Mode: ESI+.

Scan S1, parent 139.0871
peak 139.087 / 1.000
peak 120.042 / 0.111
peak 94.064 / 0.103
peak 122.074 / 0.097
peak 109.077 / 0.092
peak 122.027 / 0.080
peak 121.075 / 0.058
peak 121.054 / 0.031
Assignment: Ion formula C7H11N2O+; adduct and structure open. This scan alone may not settle the call. It comes off at 153 s.

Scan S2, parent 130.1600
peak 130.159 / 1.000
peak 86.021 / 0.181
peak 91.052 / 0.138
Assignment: Best ion formula, uncertain: C8H20N+. This scan alone may not settle the call. It comes off at 146 s.

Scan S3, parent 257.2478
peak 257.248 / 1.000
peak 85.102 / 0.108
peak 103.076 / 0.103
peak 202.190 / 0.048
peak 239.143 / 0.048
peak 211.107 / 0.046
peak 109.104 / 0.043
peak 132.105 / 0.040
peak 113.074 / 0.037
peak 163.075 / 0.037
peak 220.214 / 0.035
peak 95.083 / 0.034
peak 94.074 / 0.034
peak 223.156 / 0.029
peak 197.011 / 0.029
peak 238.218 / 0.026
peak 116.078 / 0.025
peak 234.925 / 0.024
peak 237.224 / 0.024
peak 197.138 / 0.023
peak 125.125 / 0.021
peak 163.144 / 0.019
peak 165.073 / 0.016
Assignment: Ion C16H33O2+, likely [M+H]+ of C16H32O2; structure open. It comes off at 143 s.

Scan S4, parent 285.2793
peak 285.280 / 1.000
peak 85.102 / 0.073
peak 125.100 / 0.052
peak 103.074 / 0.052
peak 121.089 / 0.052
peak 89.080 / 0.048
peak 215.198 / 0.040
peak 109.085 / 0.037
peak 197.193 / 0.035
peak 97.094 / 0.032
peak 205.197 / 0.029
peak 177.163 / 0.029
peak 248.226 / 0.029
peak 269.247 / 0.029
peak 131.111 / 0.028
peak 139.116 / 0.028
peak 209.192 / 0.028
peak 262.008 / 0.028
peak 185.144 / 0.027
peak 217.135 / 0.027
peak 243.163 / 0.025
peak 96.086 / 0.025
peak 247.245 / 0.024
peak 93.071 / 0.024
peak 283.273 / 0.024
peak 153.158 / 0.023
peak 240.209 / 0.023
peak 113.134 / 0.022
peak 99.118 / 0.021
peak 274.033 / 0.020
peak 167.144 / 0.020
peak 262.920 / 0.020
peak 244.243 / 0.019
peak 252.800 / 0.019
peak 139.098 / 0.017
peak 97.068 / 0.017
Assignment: Best ion formula, uncertain: C18H37O2+. It comes off at 146 s.

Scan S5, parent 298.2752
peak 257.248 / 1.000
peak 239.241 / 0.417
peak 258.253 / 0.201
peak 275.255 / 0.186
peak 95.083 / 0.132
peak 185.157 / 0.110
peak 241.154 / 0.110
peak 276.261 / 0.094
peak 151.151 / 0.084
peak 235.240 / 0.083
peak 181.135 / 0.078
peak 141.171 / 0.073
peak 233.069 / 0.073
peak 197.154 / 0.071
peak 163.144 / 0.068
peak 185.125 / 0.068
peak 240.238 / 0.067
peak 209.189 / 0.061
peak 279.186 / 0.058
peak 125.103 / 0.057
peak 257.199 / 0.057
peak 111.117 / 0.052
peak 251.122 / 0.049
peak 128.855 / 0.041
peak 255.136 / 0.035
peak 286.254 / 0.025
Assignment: Ion formula C18H36NO2+; adduct and structure open. This scan alone may not settle the call. It comes off at 146 s.

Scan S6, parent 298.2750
peak 257.247 / 1.000 (C16H33O2+ (loss of C2H3N))
peak 239.240 / 0.252
peak 240.242 / 0.190
peak 275.259 / 0.144
peak 258.252 / 0.126
peak 95.089 / 0.095
peak 165.166 / 0.089
peak 261.266 / 0.089
peak 283.260 / 0.084
peak 137.127 / 0.082
peak 253.251 / 0.081 (C17H33O+ (loss of CH3NO))
peak 169.104 / 0.077
peak 125.100 / 0.075
peak 125.133 / 0.070 (C9H17+ (loss of C9H19NO2))
peak 219.204 / 0.069
peak 117.097 / 0.065
peak 131.110 / 0.065
peak 240.146 / 0.065
peak 221.229 / 0.061
peak 261.224 / 0.061
peak 111.070 / 0.059
peak 217.011 / 0.059
peak 258.212 / 0.053
peak 283.239 / 0.053
peak 228.121 / 0.052
peak 281.146 / 0.052
peak 97.102 / 0.050 (C7H13+)
peak 247.135 / 0.050
peak 195.168 / 0.049
peak 283.304 / 0.049
peak 257.191 / 0.045
peak 81.073 / 0.043
peak 272.121 / 0.043
peak 186.050 / 0.038
peak 265.269 / 0.038
peak 241.082 / 0.036
Assignment: Best ion formula, uncertain: C18H36NO2+. It comes off at 141 s.

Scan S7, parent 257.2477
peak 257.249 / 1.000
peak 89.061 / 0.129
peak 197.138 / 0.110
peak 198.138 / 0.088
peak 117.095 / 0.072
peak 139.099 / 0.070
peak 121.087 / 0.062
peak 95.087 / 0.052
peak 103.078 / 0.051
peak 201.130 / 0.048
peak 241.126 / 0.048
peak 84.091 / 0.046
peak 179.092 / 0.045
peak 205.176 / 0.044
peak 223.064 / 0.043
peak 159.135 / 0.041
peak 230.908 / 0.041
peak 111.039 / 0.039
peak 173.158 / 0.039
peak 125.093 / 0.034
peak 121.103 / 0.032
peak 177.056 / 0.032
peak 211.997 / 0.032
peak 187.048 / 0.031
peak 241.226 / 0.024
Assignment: Best ion formula, uncertain: C16H33O2+. It comes off at 140 s.

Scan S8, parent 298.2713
peak 257.248 / 1.000 (C16H33O2+ (loss of C2H3N))
peak 239.234 / 0.739 (C16H31O+ (loss of C2H5NO))
peak 258.251 / 0.294
peak 107.083 / 0.213
peak 275.257 / 0.209
peak 221.230 / 0.148
peak 173.106 / 0.139
peak 241.005 / 0.139
peak 111.115 / 0.135 (C8H15+ (loss of C10H21NO2))
peak 238.221 / 0.124
peak 109.088 / 0.122
peak 97.064 / 0.121 (C6H9O+)
peak 105.031 / 0.121
peak 95.088 / 0.117
peak 83.086 / 0.112 (C6H11+)
peak 109.105 / 0.112
peak 152.150 / 0.112
peak 214.176 / 0.110
peak 254.254 / 0.108
peak 281.160 / 0.104
peak 163.146 / 0.099 (C12H19+ (loss of C6H17NO2))
peak 281.247 / 0.097 (C18H33O2+ (loss of NH3))
peak 230.162 / 0.096
peak 137.133 / 0.085 (C10H17+ (loss of C8H19NO2))
peak 279.228 / 0.083
peak 241.153 / 0.081
peak 133.101 / 0.079 (C10H13+ (loss of C8H23NO2))
peak 237.215 / 0.076
peak 121.109 / 0.072
peak 275.217 / 0.072
peak 219.213 / 0.070 (C16H27+ (loss of C2H9NO2))
peak 239.789 / 0.068
peak 177.126 / 0.063
peak 259.263 / 0.063 (C16H35O2+ (loss of C2HN))
peak 185.160 / 0.059
peak 261.182 / 0.058
Assignment: Best ion formula, uncertain: C18H36NO2+. It comes off at 147 s.

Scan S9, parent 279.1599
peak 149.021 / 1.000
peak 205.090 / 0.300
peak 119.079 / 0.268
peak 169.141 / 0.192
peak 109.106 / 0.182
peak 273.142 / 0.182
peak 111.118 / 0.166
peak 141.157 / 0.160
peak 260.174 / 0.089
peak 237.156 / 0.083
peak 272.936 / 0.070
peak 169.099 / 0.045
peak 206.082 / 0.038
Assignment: Best ion formula, uncertain: C16H23O4+. This scan alone may not settle the call. Much of the strong signal is not assigned to this ion. It comes off at 147 s.

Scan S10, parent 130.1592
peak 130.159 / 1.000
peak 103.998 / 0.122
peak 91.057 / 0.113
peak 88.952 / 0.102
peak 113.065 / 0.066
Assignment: Best ion formula, uncertain: C8H20N+. This scan alone may not settle the call. It comes off at 150 s.

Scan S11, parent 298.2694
peak 257.249 / 1.000 (C16H33O2+ (loss of C2H3N))
peak 239.238 / 0.476 (C16H31O+ (loss of C2H5NO))
peak 275.261 / 0.343
peak 258.253 / 0.080
peak 242.148 / 0.076
peak 109.105 / 0.055
peak 95.077 / 0.053
peak 241.158 / 0.053
peak 173.153 / 0.047 (C10H21O2+ (loss of C8H15N))
peak 187.067 / 0.047
peak 141.162 / 0.046
peak 215.191 / 0.046
peak 256.994 / 0.045
peak 117.093 / 0.041 (C6H13O2+ (loss of C12H23N))
peak 241.238 / 0.041
peak 111.118 / 0.040 (C8H15+ (loss of C10H21NO2))
peak 142.128 / 0.039
peak 257.174 / 0.039
peak 239.203 / 0.038
peak 250.174 / 0.038
peak 209.917 / 0.036
peak 221.225 / 0.036
peak 261.036 / 0.034
peak 267.079 / 0.034
peak 276.275 / 0.034
peak 278.073 / 0.034
peak 275.194 / 0.033
peak 260.209 / 0.024
peak 229.119 / 0.023
peak 278.213 / 0.022
Assignment: Best ion formula, uncertain: C18H36NO2+. This scan alone may not settle the call. It comes off at 158 s.

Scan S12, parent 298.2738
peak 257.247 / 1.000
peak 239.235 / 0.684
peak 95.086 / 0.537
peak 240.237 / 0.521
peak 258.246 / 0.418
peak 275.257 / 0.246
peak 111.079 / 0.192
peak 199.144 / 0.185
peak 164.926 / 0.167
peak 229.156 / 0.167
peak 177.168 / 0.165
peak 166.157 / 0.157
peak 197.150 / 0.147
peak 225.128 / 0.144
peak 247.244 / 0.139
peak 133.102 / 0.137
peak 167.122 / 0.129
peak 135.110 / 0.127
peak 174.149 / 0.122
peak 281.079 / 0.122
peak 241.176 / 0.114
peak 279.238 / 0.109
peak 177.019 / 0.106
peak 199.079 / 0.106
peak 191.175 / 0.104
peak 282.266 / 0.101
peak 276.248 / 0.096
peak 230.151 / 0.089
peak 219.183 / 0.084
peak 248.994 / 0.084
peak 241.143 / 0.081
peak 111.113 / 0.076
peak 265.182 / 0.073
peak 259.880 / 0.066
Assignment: Ion formula C18H36NO2+; adduct and structure open. It comes off at 150 s.

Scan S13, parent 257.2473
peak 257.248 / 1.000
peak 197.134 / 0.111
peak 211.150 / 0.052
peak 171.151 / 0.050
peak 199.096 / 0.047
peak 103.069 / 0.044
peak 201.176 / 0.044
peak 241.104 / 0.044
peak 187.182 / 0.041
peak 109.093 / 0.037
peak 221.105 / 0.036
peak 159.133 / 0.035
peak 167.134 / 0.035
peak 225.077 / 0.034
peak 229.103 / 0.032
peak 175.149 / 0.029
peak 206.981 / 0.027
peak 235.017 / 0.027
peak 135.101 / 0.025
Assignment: Best ion formula, uncertain: C16H33O2+. This scan alone may not settle the call. It comes off at 155 s.

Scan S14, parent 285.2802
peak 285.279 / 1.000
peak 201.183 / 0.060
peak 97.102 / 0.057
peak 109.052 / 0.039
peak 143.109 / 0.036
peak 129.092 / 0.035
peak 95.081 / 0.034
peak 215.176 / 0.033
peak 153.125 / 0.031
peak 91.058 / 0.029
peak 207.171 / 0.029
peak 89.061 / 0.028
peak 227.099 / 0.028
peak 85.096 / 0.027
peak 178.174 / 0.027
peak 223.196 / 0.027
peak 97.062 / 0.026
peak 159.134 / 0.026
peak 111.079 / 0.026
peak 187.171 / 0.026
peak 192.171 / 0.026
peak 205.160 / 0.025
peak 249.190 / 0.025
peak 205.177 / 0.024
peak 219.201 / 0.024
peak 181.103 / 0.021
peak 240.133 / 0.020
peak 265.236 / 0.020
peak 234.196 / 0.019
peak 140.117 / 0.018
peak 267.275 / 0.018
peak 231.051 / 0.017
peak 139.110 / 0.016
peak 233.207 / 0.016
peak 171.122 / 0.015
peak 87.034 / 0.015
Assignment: Best ion formula, uncertain: C18H37O2+. This scan alone may not settle the call. It comes off at 148 s.

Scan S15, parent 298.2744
peak 257.250 / 1.000 (C16H33O2+ (loss of C2H3N))
peak 239.236 / 0.623 (C16H31O+ (loss of C2H5NO))
peak 275.256 / 0.208
peak 197.138 / 0.142
peak 258.246 / 0.118
peak 109.095 / 0.108
peak 95.045 / 0.106
peak 131.103 / 0.100
peak 177.128 / 0.100
peak 223.093 / 0.096
peak 243.210 / 0.091
peak 83.075 / 0.090
peak 137.131 / 0.090 (C10H17+ (loss of C8H19NO2))
peak 81.049 / 0.087
peak 139.152 / 0.085
peak 138.138 / 0.079
peak 149.128 / 0.078
peak 275.221 / 0.078
peak 233.191 / 0.075
peak 281.148 / 0.075
peak 240.216 / 0.073
peak 264.192 / 0.073
peak 213.171 / 0.070
peak 117.089 / 0.069 (C6H13O2+ (loss of C12H23N))
peak 241.183 / 0.069
peak 97.101 / 0.067 (C7H13+)
peak 221.214 / 0.067
peak 238.069 / 0.066
peak 257.173 / 0.066
peak 264.245 / 0.064
peak 283.288 / 0.063
peak 226.139 / 0.061
peak 88.075 / 0.060 (C4H10NO+)
peak 99.111 / 0.060
peak 107.088 / 0.060
peak 281.232 / 0.060
Assignment: Best ion formula, uncertain: C18H36NO2+. It comes off at 157 s.

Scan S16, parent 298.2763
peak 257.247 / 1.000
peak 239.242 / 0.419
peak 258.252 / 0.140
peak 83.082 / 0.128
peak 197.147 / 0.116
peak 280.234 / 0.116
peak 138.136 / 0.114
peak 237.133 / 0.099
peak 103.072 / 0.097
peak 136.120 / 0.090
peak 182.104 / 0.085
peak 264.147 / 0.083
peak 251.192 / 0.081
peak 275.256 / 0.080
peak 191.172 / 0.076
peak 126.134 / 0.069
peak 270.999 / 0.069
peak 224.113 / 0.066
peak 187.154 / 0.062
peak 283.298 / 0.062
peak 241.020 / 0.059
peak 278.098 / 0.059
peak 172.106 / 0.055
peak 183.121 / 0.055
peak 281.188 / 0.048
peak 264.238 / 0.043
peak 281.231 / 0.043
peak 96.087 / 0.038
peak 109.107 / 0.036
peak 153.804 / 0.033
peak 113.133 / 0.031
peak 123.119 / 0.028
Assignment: Best ion formula, uncertain: C18H36NO2+. This scan alone may not settle the call. It comes off at 154 s.

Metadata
Instrument: maXis
Run type: blank
Data set: Staphylococcus healthy skin isolates
